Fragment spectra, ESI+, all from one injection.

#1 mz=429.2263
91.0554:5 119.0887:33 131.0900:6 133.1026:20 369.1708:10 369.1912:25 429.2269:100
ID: By mass alone: 133.1026 C10H13+, 91.0554 C7H7+. Possible markers: 91.0554 (benzyl or tropylium). Formula: undetermined. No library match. RT = 0.8 min

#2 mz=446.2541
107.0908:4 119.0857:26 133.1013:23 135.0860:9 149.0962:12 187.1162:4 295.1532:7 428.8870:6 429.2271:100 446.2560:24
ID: Ion formula probably C25H36NO6+. Another ion of the same compound would help confirm this. RT = 0.8 min.
Peak assignments: 119.0857 C9H11+ | 133.1013 C10H13+ | 149.0962 C10H13O+ | 295.1532 C16H23O5+ | 429.2271 C25H33O6+ | 446.2560 C25H36NO6+ precursor

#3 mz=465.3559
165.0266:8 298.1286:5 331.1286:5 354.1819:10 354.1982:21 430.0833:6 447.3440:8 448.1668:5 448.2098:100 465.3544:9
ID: Ion formula probably C28H49O5+. This scan alone may not settle the call. Much of the strong signal is not assigned to this ion. RT = 0.8 min

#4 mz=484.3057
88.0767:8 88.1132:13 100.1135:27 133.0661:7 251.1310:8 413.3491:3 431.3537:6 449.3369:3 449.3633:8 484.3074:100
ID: By mass alone: 100.1135 C6H14N+, 88.1132 C5H14N+, 88.0767 C4H10NO+. Ranked ion formulas (unconfirmed): C29H42NO5+ (score 0.35, explains 55%). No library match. RT = 0.8 min

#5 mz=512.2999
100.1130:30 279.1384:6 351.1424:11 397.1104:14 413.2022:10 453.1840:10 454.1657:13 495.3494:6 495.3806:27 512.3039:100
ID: By mass alone: 100.1130 C6H14N+. Formula: undetermined. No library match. RT = 0.8 min

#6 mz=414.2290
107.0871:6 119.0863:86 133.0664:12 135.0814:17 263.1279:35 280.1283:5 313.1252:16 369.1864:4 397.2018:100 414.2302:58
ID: C24H32NO5+; most likely C24H28O5 as [M+NH4]+. No structure assigned. RT = 0.8 min.
Peak assignments: 119.0863 C9H11+ | 133.0664 C9H9O+ | 135.0814 C9H11O+ | 263.1279 C15H19O4+ | 397.2018 C24H29O5+ | 414.2302 C24H32NO5+ precursor

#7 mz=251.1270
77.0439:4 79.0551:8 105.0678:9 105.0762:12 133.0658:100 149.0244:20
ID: C14H19O4+; most likely C14H18O4 as [M+H]+. No structure assigned. RT = 0.9 min.
Peak assignments: 79.0551 C6H7+ | 133.0658 C9H9O+ | 149.0244 C8H5O3+

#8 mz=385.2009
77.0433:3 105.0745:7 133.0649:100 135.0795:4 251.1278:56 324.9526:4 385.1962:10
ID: C23H29O5+; most likely C23H28O5 as [M+H]+. No structure assigned. RT = 0.9 min.
Peak assignments: 133.0649 C9H9O+ | 251.1278 C14H19O4+

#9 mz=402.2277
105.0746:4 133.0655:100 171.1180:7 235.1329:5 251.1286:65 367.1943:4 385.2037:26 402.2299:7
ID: Ion formula probably C23H32NO5+. RT = 0.9 min.
Peak assignments: 133.0655 C9H9O+ | 171.1180 C13H15+ | 235.1329 C14H19O3+ | 251.1286 C14H19O4+ | 385.2037 C23H29O5+ | 402.2299 C23H32NO5+ precursor

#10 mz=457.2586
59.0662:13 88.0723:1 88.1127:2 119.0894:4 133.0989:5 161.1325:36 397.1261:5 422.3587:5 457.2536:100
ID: By mass alone: 161.1325 C12H17+, 88.1127 C5H14N+. Formula: undetermined. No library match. RT = 0.9 min

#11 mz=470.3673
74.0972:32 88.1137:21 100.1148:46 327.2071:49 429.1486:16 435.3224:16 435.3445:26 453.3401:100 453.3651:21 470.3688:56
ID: Composition C23H52NO8+; not identified further. This scan alone may not settle the call. RT = 0.9 min

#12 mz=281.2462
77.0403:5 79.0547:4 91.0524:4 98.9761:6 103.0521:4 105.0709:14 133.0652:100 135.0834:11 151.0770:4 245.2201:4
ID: Composition C18H33O2+; not identified further. This scan alone may not settle the call. RT = 0.9 min

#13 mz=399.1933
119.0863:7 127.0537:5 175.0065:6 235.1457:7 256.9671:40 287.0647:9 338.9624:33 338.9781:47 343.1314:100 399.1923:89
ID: Losses from the precursor: C4H8 to 343.1314. By mass alone: 119.0863 C9H11+. Formula: undetermined. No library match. RT = 0.9 min

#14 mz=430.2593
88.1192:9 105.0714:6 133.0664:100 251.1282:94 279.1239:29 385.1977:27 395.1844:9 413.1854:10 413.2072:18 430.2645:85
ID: Ranked ion formulas (unconfirmed): C25H36NO5+ (score 0.55, explains 52%). Assuming C25H36NO5+: fragment formulas: 279.1239 C15H19O5+, 251.1282 C14H19O4+, 133.0664 C9H9O+, 105.0714 C8H9+. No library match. RT = 0.9 min

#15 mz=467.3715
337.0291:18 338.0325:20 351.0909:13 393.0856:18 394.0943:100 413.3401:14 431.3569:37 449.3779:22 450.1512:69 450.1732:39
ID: Ion formula probably C28H51O5+. This scan alone may not settle the call. RT = 0.9 min

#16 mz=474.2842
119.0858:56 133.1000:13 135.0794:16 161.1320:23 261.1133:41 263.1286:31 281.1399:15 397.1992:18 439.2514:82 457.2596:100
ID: Ion formula probably C27H40NO6+. RT = 0.9 min.
Peak assignments: 119.0858 C9H11+ | 261.1133 C15H17O4+ | 263.1286 C15H19O4+ | 281.1399 C15H21O5+ | 439.2514 C27H35O5+ | 457.2596 C27H37O6+

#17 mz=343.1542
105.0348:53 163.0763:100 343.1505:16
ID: [M+H]+ of C20H22O5; a weak lead is Di(propylene glycol) dibenzoate, CC(COCC(C)OC(=O)c1ccccc1)OC(=O)c1ccccc1 or something close to it. RT = 1.0 min.
Possible structures for C20H22O5 [M+H]+ (probability): Di(propylene glycol) dibenzoate, CC(COCC(C)OC(=O)c1ccccc1)OC(=O)c1ccccc1, p=27% | 3-(3-benzoyloxypropoxy)propyl benzoate, O=C(OCCCOCCCOC(=O)c1ccccc1)c1ccccc1, p=17% | 2-(2-benzoyloxypropoxy)propyl benzoate, CC(COC(=O)c1ccccc1)OCC(C)OC(=O)c1ccccc1, p=7% | 2-(1-benzoyloxypropan-2-yloxy)propyl benzoate, CC(COC(=O)c1ccccc1)OC(C)COC(=O)c1ccccc1, p=5% | something else, p=44%
Peak assignments: 105.0348 C7H5O+ | 163.0763 C10H11O2+

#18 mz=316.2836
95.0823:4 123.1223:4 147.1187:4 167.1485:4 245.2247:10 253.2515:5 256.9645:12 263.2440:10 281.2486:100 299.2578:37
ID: C18H38NO3+; most likely C18H34O3 as [M+NH4]+. No structure assigned. This scan alone may not settle the call. RT = 1.0 min.
Possible structures for C18H34O3 [M+NH4]+ (probability): 12-Oxooctadecanoic acid, CCCCCCC(=O)CCCCCCCCCCC(=O)O, p=9% | 9-Oxooctadecanoic acid, CCCCCCCCCC(=O)CCCCCCCC(=O)O, p=8% | 10-Oxooctadecanoic acid, CCCCCCCCC(=O)CCCCCCCCC(=O)O, p=7% | 8-oxo-octadecanoic acid, CCCCCCCCCCC(=O)CCCCCCC(=O)O, p=3% | something else, p=73%
Peak assignments: 281.2486 C18H33O2+ | 299.2578 C18H35O3+

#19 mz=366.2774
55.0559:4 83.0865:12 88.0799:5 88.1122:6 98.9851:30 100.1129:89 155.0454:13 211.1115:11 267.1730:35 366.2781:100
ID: Ion formula probably C18H41NO4P+. RT = 1.0 min.
Peak assignments: 83.0865 C6H11+ | 88.1122 C5H14N+ | 98.9851 H4O4P+ | 100.1129 C6H14N+ | 211.1115 C8H20O4P+ | 267.1730 C12H28O4P+ | 366.2781 C18H41NO4P+ precursor

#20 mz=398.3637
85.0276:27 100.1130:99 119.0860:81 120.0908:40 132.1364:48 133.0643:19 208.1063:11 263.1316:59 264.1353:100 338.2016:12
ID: Ion formula probably C24H48NO3+. RT = 1.0 min

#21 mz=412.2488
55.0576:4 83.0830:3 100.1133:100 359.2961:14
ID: By mass alone: 100.1133 C6H14N+. Ranked ion formulas (unconfirmed): C25H34NO4+ (score 0.37, explains 53%); C22H38NO4S+ (score 0.11, explains 61%). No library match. RT = 1.0 min

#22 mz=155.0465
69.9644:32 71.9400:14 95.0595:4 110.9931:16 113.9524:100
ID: Reads as inorganic or metal-containing ion. RT = 1.0 min

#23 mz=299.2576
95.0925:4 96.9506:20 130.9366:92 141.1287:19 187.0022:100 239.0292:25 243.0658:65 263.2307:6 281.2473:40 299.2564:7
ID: Ion formula probably C18H35O3+. This scan alone may not settle the call. Much of the strong signal is not assigned to this ion. RT = 1.1 min

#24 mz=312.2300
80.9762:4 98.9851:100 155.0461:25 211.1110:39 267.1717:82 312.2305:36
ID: C14H35NO4P+; most likely C14H31O4P as [M+NH4]+. No structure assigned. Likely class: Organic phosphoric acids and derivatives. RT = 1.1 min.
Possible structures for C14H31O4P [M+NH4]+ (probability): dibutyl hexyl phosphate, CCCCCCOP(=O)(OCCCC)OCCCC, p=11% | butyl ethyl octyl phosphate, CCCCCCCCOP(=O)(OCC)OCCCC, p=4% | something else, p=85%
Peak assignments: 98.9851 H4O4P+ | 211.1110 C8H20O4P+ | 267.1717 C12H28O4P+ | 312.2305 C14H35NO4P+ precursor

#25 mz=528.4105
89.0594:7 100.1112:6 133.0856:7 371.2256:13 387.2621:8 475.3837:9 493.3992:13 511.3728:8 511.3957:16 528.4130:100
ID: Ion formula probably C26H58NO9+. This scan alone may not settle the call. RT = 1.1 min

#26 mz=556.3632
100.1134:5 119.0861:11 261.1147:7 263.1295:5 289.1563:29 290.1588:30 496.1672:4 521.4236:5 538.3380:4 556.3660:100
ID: By mass alone: 119.0861 C9H11+, 100.1134 C6H14N+. Formula: undetermined. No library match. RT = 1.1 min

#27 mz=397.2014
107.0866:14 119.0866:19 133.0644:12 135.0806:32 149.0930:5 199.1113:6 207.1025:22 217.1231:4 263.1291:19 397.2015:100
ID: Ion formula probably C24H29O5+. RT = 1.1 min.
Possible structures for C24H30O6 [M+H-H2O]+ (probability): Dimethyldibenzylidene sorbitol, Cc1ccc(C2OC3COC(c4ccc(C)c(C)c4)OC3C(C(O)CO)O2)cc1C, p=10% | Cc1cc(C)cc(C2OC3COC(c4cc(C)cc(C)c4)OC3C(C(O)CO)O2)c1, p=3% | something else, p=87%
Peak assignments: 107.0866 C8H11+ | 119.0866 C9H11+ | 133.0644 C9H9O+ | 135.0806 C9H11O+ | 199.1113 C14H15O+ | 207.1025 C12H15O3+ | 217.1231 C14H17O2+ | 263.1291 C15H19O4+ | 397.2015 C24H29O5+ precursor

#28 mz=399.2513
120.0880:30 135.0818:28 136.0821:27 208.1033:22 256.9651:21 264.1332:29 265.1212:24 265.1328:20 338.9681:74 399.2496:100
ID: Ion formula probably C18H40O7P+. This scan alone may not settle the call. RT = 1.1 min

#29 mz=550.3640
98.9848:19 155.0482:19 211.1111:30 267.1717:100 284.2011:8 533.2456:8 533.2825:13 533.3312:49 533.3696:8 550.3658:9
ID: Ion formula probably C24H58NO8P2+. Another ion of the same compound would help confirm this. RT = 1.2 min.
Peak assignments: 98.9848 H4O4P+ | 155.0482 C4H12O4P+ | 211.1111 C8H20O4P+ | 267.1717 C12H28O4P+ | 550.3658 C24H58NO8P2+ precursor

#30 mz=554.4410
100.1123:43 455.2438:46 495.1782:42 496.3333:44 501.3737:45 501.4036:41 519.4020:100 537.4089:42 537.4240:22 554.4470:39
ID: Ion formula probably C32H60NO6+. This scan alone may not settle the call. RT = 1.2 min

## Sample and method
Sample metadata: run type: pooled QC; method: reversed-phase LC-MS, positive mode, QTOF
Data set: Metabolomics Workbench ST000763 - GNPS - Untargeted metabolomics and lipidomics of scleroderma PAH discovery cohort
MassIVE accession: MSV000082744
